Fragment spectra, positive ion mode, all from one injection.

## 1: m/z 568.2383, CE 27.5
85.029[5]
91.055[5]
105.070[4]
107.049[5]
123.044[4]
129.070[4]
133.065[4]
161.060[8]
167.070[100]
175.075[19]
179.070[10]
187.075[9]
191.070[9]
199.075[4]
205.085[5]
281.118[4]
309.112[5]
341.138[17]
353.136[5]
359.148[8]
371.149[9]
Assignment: [M+NH4]+ of C27H34O12; a weak lead is COc1cc(C2Oc3c(OC)cc(C=CCO)cc3C2COC2OC(CO)C(O)C(O)C2O)cc(OC)c1O or something close to it. Class: 2-arylbenzofuran flavonoids.
Fragment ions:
371.149 = C21H23O6+
359.148 = C20H23O6+
341.138 = C20H21O5+
309.112 = C19H17O4+
281.118 = C18H17O3+
191.070 = C11H11O3+
187.075 = C12H11O2+
179.070 = C10H11O3+
175.075 = C11H11O2+
167.070 = C9H11O3+
161.060 = C10H9O2+
123.044 = C7H7O2+
107.049 = C7H7O+
105.070 = C8H9+
91.055 = C7H7+
85.029 = C4H5O2+

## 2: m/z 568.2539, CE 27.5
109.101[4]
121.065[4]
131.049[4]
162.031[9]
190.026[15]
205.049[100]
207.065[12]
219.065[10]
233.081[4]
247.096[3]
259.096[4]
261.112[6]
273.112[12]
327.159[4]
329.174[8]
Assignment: Ion formula probably C31H38NO9+.
Fragment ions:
329.174 = C20H25O4+
327.159 = C20H23O4+
273.112 = C16H17O4+
261.112 = C15H17O4+
219.065 = C12H11O4+
207.065 = C11H11O4+
205.049 = C11H9O4+
190.026 = C10H6O4+•
121.065 = C8H9O+

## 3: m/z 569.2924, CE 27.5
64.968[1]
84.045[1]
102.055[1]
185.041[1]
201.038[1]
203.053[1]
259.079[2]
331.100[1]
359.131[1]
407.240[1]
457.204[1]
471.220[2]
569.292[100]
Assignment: Likely formula C27H46O11 ([M+Na]+, ion C27H46NaO11+).
Fragment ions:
569.292 = C27H46NaO11+ (precursor)
471.220 = C21H36NaO10+
457.204 = C20H34NaO10+
407.240 = C21H36NaO6+
359.131 = C14H24NaO9+
331.100 = C12H20NaO9+
259.079 = C9H16NaO7+
203.053 = C6H12NaO6+
201.038 = C6H10NaO6+

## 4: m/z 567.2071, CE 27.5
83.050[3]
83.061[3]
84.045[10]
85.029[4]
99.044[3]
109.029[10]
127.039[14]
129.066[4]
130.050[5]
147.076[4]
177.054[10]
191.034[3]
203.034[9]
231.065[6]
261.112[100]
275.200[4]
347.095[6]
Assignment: Likely formula C27H34O13 ([M+H]+, ion C27H35O13+).
Fragment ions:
275.200 = C18H27O2+
261.112 = C15H17O4+
231.065 = C13H11O4+
203.034 = C11H7O4+
177.054 = C10H9O3+
127.039 = C6H7O3+
109.029 = C6H5O2+
85.029 = C4H5O2+

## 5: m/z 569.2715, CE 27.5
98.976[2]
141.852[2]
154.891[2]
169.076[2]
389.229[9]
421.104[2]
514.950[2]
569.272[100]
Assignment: Ion formula probably C30H42NaO9+.

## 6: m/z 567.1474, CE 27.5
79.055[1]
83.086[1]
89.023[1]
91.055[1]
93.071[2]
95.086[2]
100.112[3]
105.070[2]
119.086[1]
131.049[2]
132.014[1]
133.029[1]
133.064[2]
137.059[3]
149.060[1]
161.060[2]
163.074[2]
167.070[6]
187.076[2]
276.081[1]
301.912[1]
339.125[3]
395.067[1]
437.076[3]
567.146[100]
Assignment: Small ions: 119.086 C9H11+, 105.070 C8H9+, 100.112 C6H14N+, 95.086 C7H11+, 93.071 C7H9+, 91.055 C7H7+, 89.023 C3H5O3+, 83.086 C6H11+, 79.055 C6H7+. No confident formula. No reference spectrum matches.

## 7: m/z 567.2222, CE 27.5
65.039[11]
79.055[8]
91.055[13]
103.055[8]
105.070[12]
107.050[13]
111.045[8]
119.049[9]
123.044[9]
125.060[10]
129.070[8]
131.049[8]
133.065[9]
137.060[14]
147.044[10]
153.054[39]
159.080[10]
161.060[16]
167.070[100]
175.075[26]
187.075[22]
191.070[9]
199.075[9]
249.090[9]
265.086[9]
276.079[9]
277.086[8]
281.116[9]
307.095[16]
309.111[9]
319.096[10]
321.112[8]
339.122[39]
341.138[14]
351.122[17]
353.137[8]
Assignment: Ion formula probably C31H35O10+.
Fragment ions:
351.122 = C21H19O5+
341.138 = C20H21O5+
339.122 = C20H19O5+
321.112 = C20H17O4+
319.096 = C20H15O4+
309.111 = C19H17O4+
277.086 = C18H13O3+
265.086 = C17H13O3+
249.090 = C17H13O2+
199.075 = C13H11O2+
191.070 = C11H11O3+
187.075 = C12H11O2+
175.075 = C11H11O2+
167.070 = C9H11O3+
161.060 = C10H9O2+
159.080 = C11H11O+
153.054 = C8H9O3+
147.044 = C9H7O2+
137.060 = C8H9O2+
133.065 = C9H9O+
131.049 = C9H7O+
129.070 = C10H9+
125.060 = C7H9O2+
123.044 = C7H7O2+
119.049 = C8H7O+
111.045 = C6H7O2+
107.050 = C7H7O+
105.070 = C8H9+
103.055 = C8H7+
91.055 = C7H7+
79.055 = C6H7+
65.039 = C5H5+

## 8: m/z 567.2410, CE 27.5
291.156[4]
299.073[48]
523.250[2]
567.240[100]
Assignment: Ion formula probably C26H40NaO12+.
Fragment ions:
567.240 = C26H40NaO12+ (precursor)
523.250 = C25H40NaO10+
299.073 = C11H16NaO8+
291.156 = C15H24NaO4+

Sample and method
Study organism: Clematis chinensis
Instrument: Q Exactive
Study: Reference metabolome of Clematis chinensis, several tissues, redundant spectra removed
